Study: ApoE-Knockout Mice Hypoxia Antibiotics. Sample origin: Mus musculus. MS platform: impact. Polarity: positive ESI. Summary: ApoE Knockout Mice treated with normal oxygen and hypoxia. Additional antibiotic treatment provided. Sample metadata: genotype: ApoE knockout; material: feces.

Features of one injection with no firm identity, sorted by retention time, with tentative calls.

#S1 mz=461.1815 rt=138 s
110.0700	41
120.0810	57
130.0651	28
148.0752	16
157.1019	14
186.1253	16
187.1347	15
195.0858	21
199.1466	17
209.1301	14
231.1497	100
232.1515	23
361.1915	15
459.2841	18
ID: Low-mass fragments fit 130.0651 C9H8N+, 120.0810 C8H10N+. Often a marker: 130.0651 (indole methylene), 120.0810 (phenylalanine immonium); isomers are possible.

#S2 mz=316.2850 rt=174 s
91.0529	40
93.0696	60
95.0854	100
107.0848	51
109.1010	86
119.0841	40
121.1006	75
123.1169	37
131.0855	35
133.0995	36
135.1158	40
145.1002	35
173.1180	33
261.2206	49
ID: Tentative composition C18H38NO3+. (p = 0.66).
Fragment ions: 145.1002 C11H13+; 135.1158 C10H15+; 131.0855 C10H11+; 123.1169 C9H15+; 121.1006 C9H13+; 109.1010 C8H13+; 107.0848 C8H11+; 95.0854 C7H11+; 93.0696 C7H9+

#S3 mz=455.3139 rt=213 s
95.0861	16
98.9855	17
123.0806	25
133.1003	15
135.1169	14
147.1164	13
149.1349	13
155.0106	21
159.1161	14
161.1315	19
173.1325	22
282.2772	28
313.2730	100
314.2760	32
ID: Low-mass fragments fit 173.1325 C13H17+, 161.1315 C12H17+, 159.1161 C12H15+, 147.1164 C11H15+, 135.1169 C10H15+, 133.1003 C10H13+, 123.0806 C8H11O+, 95.0861 C7H11+.

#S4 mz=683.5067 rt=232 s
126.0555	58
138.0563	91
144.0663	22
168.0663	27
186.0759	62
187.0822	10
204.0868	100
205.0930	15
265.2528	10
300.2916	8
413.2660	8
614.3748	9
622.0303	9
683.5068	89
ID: Low-mass fragments fit 126.0555 C6H8NO2+.

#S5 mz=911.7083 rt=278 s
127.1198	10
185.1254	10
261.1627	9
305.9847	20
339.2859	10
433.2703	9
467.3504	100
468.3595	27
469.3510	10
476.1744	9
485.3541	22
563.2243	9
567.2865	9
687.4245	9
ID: Tentative composition C58H96NaO6+. (p = 0.57).
Fragment ions: 468.3595 C31H48O3+•; 433.2703 C27H38NaO3+; 339.2859 C19H40NaO3+; 261.1627 C20H21+

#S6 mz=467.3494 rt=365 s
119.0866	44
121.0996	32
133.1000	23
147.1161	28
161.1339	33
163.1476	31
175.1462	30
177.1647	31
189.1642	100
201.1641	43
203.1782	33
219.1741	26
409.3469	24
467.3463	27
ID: Tentative composition C29H48NaO3+. Another ion of the same compound would help confirm this. (p = 0.67).
Fragment ions: 467.3463 C29H48NaO3+ (precursor); 409.3469 C29H45O+ (loss of H3NaO2); 219.1741 C15H23O+; 203.1782 C15H23+; 201.1641 C15H21+; 189.1642 C14H21+; 163.1476 C12H19+; 147.1161 C11H15+
